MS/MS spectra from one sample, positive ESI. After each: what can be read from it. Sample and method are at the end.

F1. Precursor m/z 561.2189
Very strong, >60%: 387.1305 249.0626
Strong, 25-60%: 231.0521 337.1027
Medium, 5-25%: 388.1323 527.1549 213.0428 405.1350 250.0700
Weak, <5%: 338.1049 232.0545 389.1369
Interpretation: Ion formula probably C26H41O9S2+. Another ion of the same compound would help confirm this. RT = 3.0 min.
Assigned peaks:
- 387.1305: C18H27O5S2+

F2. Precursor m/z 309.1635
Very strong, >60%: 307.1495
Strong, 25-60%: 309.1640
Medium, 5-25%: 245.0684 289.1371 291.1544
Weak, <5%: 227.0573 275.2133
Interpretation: Likely formula C15H26O5 ([M+Na]+, ion C15H26NaO5+). RT = 3.6 min

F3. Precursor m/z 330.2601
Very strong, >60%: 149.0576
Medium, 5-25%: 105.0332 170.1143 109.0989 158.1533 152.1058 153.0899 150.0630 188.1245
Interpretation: The ion is C18H36NO4+. This scan alone may not settle the call. Much of the strong signal is not assigned to this ion. RT = 4.6 min

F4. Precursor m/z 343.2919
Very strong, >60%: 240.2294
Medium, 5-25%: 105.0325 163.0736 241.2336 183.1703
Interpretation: Ion formula probably C19H39N2O3+. This scan alone may not settle the call. Much of the strong signal is not assigned to this ion. RT = 5.2 min

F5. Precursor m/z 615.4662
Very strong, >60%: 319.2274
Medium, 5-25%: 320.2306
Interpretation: Ion formula probably C36H64NaO6+. This scan alone may not settle the call. RT = 7.1 min

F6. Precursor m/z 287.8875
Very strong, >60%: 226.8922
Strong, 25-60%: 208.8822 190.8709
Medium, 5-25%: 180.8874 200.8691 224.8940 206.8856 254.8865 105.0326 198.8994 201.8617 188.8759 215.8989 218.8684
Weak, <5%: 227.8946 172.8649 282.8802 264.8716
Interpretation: Reads as inorganic or metal-containing ion. RT = 12.5 min

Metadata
Organism: Homo sapiens
Instrument: maXis
Preparation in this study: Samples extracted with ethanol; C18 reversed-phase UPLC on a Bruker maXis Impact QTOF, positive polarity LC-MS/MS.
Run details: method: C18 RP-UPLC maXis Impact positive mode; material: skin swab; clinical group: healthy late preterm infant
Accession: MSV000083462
